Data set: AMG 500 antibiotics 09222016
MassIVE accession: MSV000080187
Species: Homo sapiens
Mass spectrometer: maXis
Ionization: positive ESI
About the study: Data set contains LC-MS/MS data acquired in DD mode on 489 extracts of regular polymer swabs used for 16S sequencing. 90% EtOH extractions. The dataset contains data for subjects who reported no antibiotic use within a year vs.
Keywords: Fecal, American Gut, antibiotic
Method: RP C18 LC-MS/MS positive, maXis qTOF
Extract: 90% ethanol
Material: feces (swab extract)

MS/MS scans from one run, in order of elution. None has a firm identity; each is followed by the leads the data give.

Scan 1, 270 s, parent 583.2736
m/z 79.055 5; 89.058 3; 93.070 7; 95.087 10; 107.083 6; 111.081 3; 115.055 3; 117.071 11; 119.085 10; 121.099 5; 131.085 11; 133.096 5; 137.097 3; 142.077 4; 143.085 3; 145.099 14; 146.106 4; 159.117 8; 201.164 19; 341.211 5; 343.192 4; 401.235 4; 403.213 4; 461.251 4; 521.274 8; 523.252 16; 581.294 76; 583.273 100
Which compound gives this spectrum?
Best ion formula, uncertain: C27H44NaO12+. This scan alone may not settle the call.
Peaks: m/z 583.273 C27H44NaO12+ precursor; m/z 523.252 C25H40NaO10+ loss of C2H4O2; m/z 521.274 C26H42NaO9+ loss of CH2O3; m/z 461.251 C24H38NaO7+; m/z 341.211 C20H30NaO3+; m/z 201.164 C15H21+; m/z 159.117 C12H15+; m/z 143.085 C11H11+; m/z 137.097 C9H13O+; m/z 131.085 C10H11+; m/z 119.085 C9H11+; m/z 117.071 C9H9+; m/z 115.055 C9H7+; m/z 111.081 C7H11O+; m/z 95.087 C7H11+; m/z 93.070 C7H9+; m/z 79.055 C6H7+

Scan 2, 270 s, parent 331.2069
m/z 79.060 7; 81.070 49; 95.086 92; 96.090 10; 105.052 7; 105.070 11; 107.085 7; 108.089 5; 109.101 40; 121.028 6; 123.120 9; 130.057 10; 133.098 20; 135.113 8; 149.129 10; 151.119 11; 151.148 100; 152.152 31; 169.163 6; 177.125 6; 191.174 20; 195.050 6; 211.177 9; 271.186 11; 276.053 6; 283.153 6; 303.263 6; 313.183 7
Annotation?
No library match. Ranked ion formulas (unconfirmed): C24H27O+ 0.74. Under C24H27O+: fragment formulas: 151.148 C11H19+, 109.101 C8H13+, 105.070 C8H9+, 95.086 C7H11+, 81.070 C6H9+.

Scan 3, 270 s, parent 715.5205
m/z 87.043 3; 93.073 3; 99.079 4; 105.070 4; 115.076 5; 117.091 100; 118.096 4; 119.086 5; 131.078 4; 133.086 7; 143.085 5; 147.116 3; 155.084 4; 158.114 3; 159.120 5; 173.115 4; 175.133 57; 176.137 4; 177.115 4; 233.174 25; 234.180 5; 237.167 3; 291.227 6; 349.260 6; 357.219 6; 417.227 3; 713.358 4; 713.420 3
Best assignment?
[M+H]+ of C36H74O13; probably PPG (12), CC(O)COC(C)COC(C)COC(C)COC(C)COC(C)COC(C)COC(C)COC(C)COC(C)COC(C)COC(C)CO or a near isomer. Class: Organooxygen compounds.
Peaks: m/z 349.260 C18H37O6+; m/z 233.174 C12H25O4+; m/z 175.133 C9H19O3+; m/z 133.086 C6H13O3+; m/z 119.086 C9H11+; m/z 117.091 C6H13O2+; m/z 115.076 C6H11O2+; m/z 105.070 C8H9+
Possible structures for C36H74O13 [M+H]+ (probability): PPG (12), CC(O)COC(C)COC(C)COC(C)COC(C)COC(C)COC(C)COC(C)COC(C)COC(C)COC(C)COC(C)CO, p=34%; not listed, p=66%

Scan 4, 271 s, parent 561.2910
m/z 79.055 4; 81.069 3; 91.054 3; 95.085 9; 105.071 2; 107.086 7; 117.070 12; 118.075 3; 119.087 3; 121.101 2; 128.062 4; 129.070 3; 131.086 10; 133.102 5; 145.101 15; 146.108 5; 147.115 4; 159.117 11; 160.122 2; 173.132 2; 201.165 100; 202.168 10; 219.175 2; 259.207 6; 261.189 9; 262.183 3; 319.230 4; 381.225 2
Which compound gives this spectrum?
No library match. No confident formula. Low-mass fragments fit 159.117 C12H15+, 145.101 C11H13+, 131.086 C10H11+, 117.070 C9H9+, 107.086 C8H11+, 95.085 C7H11+.

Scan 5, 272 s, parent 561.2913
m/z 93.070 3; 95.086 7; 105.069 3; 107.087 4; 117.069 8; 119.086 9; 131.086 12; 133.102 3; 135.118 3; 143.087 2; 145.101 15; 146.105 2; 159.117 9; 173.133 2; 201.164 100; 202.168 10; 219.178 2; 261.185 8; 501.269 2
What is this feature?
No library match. No confident formula. Low-mass fragments fit 159.117 C12H15+, 145.101 C11H13+, 131.086 C10H11+, 119.086 C9H11+, 117.069 C9H9+, 95.086 C7H11+.

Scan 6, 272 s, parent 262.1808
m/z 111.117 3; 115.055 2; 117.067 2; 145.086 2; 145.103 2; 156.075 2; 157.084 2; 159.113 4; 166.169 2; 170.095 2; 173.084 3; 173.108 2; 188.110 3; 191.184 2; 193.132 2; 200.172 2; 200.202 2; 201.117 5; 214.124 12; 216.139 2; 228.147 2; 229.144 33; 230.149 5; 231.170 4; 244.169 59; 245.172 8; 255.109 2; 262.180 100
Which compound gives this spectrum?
Best ion formula, uncertain: C16H24NO2+. This scan alone may not settle the call.
Peaks: m/z 262.180 C16H24NO2+ precursor; m/z 244.169 C16H22NO+ loss of H2O; m/z 111.117 C8H15+

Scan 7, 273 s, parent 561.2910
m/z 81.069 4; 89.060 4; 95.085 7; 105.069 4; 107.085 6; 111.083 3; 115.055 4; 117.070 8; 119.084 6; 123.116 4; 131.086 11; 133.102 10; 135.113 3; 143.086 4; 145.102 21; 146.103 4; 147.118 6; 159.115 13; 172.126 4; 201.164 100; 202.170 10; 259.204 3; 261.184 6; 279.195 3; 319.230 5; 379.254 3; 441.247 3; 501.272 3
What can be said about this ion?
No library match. No confident formula. Low-mass fragments fit 145.102 C11H13+, 133.102 C10H13+, 131.086 C10H11+, 117.070 C9H9+, 95.085 C7H11+.

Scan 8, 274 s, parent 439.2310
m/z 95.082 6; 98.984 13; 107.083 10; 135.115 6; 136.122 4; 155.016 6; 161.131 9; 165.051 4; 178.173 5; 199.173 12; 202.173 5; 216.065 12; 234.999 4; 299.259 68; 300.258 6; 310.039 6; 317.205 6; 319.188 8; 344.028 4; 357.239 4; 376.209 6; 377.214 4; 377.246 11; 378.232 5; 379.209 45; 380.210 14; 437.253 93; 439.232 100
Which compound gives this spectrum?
Best ion formula, uncertain: C21H36NaO8+.

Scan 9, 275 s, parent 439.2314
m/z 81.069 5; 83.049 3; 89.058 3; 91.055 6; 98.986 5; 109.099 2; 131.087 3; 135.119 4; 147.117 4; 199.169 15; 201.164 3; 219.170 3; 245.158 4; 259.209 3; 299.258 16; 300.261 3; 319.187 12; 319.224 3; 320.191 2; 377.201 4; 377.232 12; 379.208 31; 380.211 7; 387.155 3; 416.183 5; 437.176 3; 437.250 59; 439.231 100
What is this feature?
Likely formula C21H36O8 ([M+Na]+, ion C21H36NaO8+). Class: Carboxylic acids and derivatives. This scan alone may not settle the call.
Peaks: m/z 439.231 C21H36NaO8+ precursor; m/z 379.208 C19H32NaO6+ loss of C2H4O2; m/z 377.232 C20H34NaO5+ loss of CH2O3; m/z 319.224 C18H32NaO3+; m/z 319.187 C17H28NaO4+; m/z 299.258 C18H35O3+; m/z 201.164 C15H21+; m/z 199.169 C12H23O2+; m/z 147.117 C11H15+; m/z 83.049 C5H7O+; m/z 81.069 C6H9+

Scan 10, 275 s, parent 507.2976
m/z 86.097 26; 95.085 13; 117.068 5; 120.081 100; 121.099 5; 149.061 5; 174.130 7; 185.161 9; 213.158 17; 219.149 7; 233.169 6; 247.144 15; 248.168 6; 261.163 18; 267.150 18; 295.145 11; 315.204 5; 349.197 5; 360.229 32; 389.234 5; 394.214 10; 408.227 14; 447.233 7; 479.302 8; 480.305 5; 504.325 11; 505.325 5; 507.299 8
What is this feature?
Likely formula C29H38N4O4 ([M+H]+, ion C29H39N4O4+). Class: Carboxylic acids and derivatives.
Peaks: m/z 507.299 C29H39N4O4+ precursor; m/z 479.302 C28H39N4O3+ loss of CO; m/z 408.227 C24H30N3O3+ loss of C5H9NO; m/z 394.214 C23H28N3O3+; m/z 389.234 C24H29N4O+; m/z 360.229 C20H30N3O3+; m/z 315.204 C14H27N4O4+; m/z 295.145 C18H19N2O2+; m/z 267.150 C17H19N2O+; m/z 247.144 C14H19N2O2+; m/z 219.149 C13H19N2O+; m/z 120.081 C8H10N+; m/z 95.085 C7H11+; m/z 86.097 C5H12N+

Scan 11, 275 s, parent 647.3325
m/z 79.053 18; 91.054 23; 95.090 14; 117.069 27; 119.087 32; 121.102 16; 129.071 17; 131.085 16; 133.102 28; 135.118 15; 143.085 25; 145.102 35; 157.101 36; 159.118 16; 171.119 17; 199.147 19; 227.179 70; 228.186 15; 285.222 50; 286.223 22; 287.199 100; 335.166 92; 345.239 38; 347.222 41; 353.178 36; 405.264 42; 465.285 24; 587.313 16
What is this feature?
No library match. No confident formula. Low-mass fragments fit 159.118 C12H15+, 157.101 C12H13+, 145.102 C11H13+, 143.085 C11H11+, 133.102 C10H13+, 121.102 C9H13+, 91.054 C7H7+.

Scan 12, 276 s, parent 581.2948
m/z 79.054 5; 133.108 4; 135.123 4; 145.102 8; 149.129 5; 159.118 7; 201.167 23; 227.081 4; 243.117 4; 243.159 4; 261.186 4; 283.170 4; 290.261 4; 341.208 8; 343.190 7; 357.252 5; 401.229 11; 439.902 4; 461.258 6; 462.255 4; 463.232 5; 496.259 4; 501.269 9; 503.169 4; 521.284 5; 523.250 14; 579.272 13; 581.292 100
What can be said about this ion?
Best ion formula, uncertain: C28H46NaO11+. This scan alone may not settle the call.

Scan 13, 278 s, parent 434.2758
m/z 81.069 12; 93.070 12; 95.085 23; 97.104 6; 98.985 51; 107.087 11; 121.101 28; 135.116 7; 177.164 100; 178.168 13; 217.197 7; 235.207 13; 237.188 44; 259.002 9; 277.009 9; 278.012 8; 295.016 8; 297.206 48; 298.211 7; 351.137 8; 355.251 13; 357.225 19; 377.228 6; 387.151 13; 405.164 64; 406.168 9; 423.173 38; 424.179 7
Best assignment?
Likely formula C21H36O8 ([M+NH4]+, ion C21H40NO8+).

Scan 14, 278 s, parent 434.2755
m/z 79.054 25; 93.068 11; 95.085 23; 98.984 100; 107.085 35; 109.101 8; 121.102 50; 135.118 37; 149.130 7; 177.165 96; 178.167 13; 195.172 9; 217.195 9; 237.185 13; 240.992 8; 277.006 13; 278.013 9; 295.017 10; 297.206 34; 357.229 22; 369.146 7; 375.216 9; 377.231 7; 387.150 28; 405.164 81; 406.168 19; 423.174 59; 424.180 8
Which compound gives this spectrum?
Likely formula C21H36O8 ([M+NH4]+, ion C21H40NO8+).
Peaks: m/z 357.229 C19H33O6+ loss of C2H7NO2; m/z 297.206 C17H29O4+; m/z 237.185 C15H25O2+; m/z 217.195 C16H25+; m/z 177.165 C13H21+; m/z 135.118 C10H15+; m/z 121.102 C9H13+; m/z 109.101 C8H13+; m/z 107.085 C8H11+; m/z 95.085 C7H11+; m/z 79.054 C6H7+

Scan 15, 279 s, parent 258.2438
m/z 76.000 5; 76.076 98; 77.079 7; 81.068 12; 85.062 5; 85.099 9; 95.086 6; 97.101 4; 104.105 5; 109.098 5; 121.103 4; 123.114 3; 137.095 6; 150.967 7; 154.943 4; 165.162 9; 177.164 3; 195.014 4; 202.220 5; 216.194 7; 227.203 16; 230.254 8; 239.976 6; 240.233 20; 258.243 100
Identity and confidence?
Likely formula C15H31NO2 ([M+H]+, ion C15H32NO2+). This scan alone may not settle the call.
Peaks: m/z 258.243 C15H32NO2+ precursor; m/z 240.233 C15H30NO+ loss of H2O; m/z 95.086 C7H11+; m/z 76.076 C3H10NO+
Possible structures for C15H31NO2 [M+H]+ (probability): Lauric isopropanolamide, CCCCCCCCCCCC(=O)NCC(C)O, p=20%; not listed, p=80%

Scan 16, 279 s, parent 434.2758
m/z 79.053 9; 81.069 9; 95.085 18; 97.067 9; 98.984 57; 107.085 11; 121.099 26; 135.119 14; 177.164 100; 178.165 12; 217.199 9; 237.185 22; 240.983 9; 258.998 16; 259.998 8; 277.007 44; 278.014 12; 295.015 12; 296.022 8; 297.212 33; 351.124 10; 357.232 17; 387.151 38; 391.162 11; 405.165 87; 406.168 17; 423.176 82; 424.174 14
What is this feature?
Best ion formula, uncertain: C21H40NO8+. This ion alone may not settle the call. Some main peaks are unassigned, so the spectrum may be mixed.

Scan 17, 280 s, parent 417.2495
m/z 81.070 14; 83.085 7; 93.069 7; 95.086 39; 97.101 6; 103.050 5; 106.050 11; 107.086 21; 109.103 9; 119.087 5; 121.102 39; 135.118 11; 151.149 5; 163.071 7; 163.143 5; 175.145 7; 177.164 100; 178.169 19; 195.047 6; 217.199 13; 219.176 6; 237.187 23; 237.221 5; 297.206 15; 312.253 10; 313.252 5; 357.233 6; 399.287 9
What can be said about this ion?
Best ion formula, uncertain: C21H37O8+. This ion alone may not settle the call.
Peaks: m/z 297.206 C17H29O4+; m/z 237.221 C16H29O+; m/z 177.164 C13H21+; m/z 135.118 C10H15+; m/z 121.102 C9H13+; m/z 107.086 C8H11+; m/z 97.101 C7H13+; m/z 95.086 C7H11+; m/z 83.085 C6H11+; m/z 81.070 C6H9+

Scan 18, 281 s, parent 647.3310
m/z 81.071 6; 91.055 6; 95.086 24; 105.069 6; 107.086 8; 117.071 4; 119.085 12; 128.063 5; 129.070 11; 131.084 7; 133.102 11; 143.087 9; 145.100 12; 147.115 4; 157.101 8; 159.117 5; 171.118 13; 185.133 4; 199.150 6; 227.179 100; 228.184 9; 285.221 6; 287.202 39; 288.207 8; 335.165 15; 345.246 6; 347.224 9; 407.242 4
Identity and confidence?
Best ion formula, uncertain: C31H51O14+. This ion alone may not settle the call.
Peaks: m/z 335.165 C22H23O3+; m/z 287.202 C19H27O2+; m/z 285.221 C20H29O+; m/z 227.179 C17H23+; m/z 171.118 C13H15+; m/z 159.117 C12H15+; m/z 157.101 C12H13+; m/z 145.100 C11H13+; m/z 129.070 C10H9+; m/z 119.085 C9H11+; m/z 107.086 C8H11+; m/z 105.069 C8H9+; m/z 95.086 C7H11+; m/z 91.055 C7H7+

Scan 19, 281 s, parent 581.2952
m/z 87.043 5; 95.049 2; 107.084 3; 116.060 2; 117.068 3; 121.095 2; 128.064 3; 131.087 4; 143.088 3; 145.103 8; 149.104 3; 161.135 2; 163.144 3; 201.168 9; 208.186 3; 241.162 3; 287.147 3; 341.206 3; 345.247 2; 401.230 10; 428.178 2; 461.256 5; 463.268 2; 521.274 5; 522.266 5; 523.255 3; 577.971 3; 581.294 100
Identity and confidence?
Best ion formula, uncertain: C30H45O11+. This scan alone may not settle the call.
